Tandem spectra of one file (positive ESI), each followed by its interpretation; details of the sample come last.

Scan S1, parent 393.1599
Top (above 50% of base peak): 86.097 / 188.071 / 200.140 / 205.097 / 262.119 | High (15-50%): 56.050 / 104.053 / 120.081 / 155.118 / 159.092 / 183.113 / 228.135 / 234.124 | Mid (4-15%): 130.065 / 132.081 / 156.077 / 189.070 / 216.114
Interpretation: Peaks explained: 262.119 C13H16N3O3+, 205.097 C11H13N2O2+, 200.140 C9H18N3O2+, 188.071 C11H10NO2+, 104.053 C4H10NS+, 86.097 C5H12N+. Likely CSCCC(N)C(=O)NCC(=O)NC(Cc1c[nH]c2ccccc12)C(=O)O or a close isomer (C18H24N4O4S, [M+H]+). Retention 4.4 min.
Structure candidates for C18H24N4O4S [M+H]+, most likely first: CSCCC(N)C(=O)NCC(=O)NC(Cc1c[nH]c2ccccc12)C(=O)O, p=0.74; none of these, p=0.26

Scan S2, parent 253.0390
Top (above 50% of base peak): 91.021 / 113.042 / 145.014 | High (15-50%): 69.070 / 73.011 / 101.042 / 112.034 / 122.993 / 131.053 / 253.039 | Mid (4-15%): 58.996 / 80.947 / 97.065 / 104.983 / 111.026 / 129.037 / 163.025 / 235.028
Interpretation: Fragment formulas: 145.014 C6H9S2+, 113.042 C6H9S+. C9H17O2S3+; most likely C9H16O2S3 as [M+H]+. No structure assigned. Retention 4.4 min.

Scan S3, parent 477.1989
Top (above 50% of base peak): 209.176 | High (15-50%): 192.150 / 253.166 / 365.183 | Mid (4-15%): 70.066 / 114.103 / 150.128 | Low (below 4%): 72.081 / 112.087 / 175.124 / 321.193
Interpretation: Low-mass fragments fit 150.128 C10H16N+, 114.103 C5H12N3+. Formula candidates: C22H29N4O8+ 0.40. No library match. Retention 4.4 min.

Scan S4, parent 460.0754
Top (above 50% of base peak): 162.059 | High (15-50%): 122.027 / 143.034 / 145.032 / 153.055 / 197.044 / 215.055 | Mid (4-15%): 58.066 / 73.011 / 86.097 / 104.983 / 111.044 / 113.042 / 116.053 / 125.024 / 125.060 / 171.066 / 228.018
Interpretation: Low-mass fragments fit 171.066 C8H11O4+, 153.055 C8H9O3+, 143.034 C6H7O4+, 111.044 C6H7O2+, 58.066 C3H8N+. No confident formula. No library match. Retention 4.5 min.

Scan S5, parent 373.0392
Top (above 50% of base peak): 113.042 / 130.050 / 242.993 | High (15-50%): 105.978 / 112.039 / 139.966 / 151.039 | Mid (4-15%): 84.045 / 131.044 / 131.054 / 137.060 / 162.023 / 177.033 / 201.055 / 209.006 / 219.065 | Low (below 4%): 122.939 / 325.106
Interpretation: Low-mass fragments fit 137.060 C8H9O2+, 130.050 C5H8NO3+, 112.039 C5H6NO2+, 84.045 C4H6NO+. No confident formula. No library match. Retention 4.5 min.

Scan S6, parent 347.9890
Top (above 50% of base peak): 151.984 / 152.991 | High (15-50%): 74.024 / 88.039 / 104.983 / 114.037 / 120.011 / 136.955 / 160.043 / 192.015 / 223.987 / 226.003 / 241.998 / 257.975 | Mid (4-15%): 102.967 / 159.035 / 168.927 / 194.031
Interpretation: Low-mass fragments fit 88.039 C3H6NO2+, 74.024 C2H4NO2+. No confident formula. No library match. Retention 4.5 min.

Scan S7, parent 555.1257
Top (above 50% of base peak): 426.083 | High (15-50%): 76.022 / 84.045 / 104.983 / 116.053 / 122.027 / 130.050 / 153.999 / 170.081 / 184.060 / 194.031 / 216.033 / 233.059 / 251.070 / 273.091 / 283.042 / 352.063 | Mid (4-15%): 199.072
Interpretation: Precursor loses C5H7NO3 to 426.083. Low-mass fragments fit 170.081 C8H12NO3+, 130.050 C5H8NO3+, 84.045 C4H6NO+. Formula candidates: C27H27N2O7S2+ 0.21. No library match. Retention 4.5 min.

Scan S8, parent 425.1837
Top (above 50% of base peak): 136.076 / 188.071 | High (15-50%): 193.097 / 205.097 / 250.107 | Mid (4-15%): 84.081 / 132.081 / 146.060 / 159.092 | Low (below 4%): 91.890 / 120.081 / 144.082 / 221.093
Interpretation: Low-mass fragments fit 159.092 C10H11N2+, 136.076 C8H10NO+. Formula candidates: C20H30N2O6P+ 0.13. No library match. Retention 4.5 min.

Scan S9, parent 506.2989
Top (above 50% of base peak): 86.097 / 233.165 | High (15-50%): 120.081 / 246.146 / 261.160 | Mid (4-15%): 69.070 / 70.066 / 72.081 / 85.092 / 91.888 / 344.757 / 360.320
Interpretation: Low-mass fragments fit 120.081 C8H10N+, 86.097 C5H12N+, 72.081 C4H10N+, 70.066 C4H8N+. No confident formula. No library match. Retention 4.5 min.

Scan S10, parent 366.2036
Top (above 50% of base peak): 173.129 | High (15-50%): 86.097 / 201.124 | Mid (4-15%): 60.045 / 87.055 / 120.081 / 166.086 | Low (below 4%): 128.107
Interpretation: Tentatively Ser-Leu-Phe, CC(C)CC(NC(=O)C(N)CO)C(=O)NC(Cc1ccccc1)C(=O)O or a related isomer (C18H27N3O5, [M+H]+). Retention 4.6 min.
Structure candidates for C18H27N3O5 [M+H]+, most likely first: Ser-Leu-Phe, CC(C)CC(NC(=O)C(N)CO)C(=O)NC(Cc1ccccc1)C(=O)O, p=0.26; Ser-Ile-Phe, CCC(C)C(NC(=O)C(N)CO)C(=O)NC(Cc1ccccc1)C(=O)O, p=0.07; none of these, p=0.67

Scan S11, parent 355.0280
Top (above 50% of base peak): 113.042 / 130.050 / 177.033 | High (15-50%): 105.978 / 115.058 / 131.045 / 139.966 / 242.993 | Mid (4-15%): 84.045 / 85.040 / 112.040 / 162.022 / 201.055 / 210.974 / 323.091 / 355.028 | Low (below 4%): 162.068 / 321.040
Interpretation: Low-mass fragments fit 130.050 C5H8NO3+, 112.040 C5H6NO2+, 85.040 C3H5N2O+, 84.045 C4H6NO+. No confident formula. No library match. Retention 4.6 min.

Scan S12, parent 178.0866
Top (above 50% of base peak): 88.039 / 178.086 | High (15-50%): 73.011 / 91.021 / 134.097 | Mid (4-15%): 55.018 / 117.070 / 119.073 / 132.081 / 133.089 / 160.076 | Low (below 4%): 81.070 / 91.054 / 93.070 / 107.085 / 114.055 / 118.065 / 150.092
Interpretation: Precursor loses CO2 to 134.097, CH2O2 to 132.081. Fragment formulas: 160.076 C10H10NO+, 134.097 C9H12N+, 132.081 C9H10N+, 117.070 C9H9+, 88.039 C3H6NO2+, 55.018 C3H3O+. Ion formula probably C10H12NO2+. Retention 4.6 min.

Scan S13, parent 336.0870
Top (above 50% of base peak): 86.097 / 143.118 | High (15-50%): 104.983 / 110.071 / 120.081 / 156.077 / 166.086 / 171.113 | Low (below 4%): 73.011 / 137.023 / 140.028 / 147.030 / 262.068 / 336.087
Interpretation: Low-mass fragments fit 156.077 C6H10N3O2+, 143.118 C7H15N2O+, 120.081 C8H10N+, 110.071 C5H8N3+, 86.097 C5H12N+. Formula candidates: C11H18N3O7S+ 0.14. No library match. Retention 4.6 min.

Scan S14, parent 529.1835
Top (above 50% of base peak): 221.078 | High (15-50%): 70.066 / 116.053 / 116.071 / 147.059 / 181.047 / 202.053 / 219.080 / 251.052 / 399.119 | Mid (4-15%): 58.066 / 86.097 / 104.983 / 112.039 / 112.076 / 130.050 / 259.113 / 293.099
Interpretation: Low-mass fragments fit 130.050 C5H8NO3+, 116.071 C5H10NO2+, 86.097 C5H12N+, 70.066 C4H8N+, 58.066 C3H8N+. Formula candidates: C27H33N2O5S2+ 0.11. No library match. Retention 4.6 min.

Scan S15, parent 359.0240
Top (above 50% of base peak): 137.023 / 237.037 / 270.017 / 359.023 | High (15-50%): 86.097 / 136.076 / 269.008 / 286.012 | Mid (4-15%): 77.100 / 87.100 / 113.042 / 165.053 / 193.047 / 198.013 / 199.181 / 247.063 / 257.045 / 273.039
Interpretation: Low-mass fragments fit 136.076 C8H10NO+, 86.097 C5H12N+. No confident formula. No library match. Retention 4.6 min.

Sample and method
MS platform: Q Exactive
Study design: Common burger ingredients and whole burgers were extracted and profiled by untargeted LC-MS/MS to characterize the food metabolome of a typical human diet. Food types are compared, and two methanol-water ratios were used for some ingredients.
Sample metadata: extract: methanol-water 1:1; material: Onions; method: reverse phase C18, positive ESI, Q Exactive
Dataset: Burger ingredients common human diet
MassIVE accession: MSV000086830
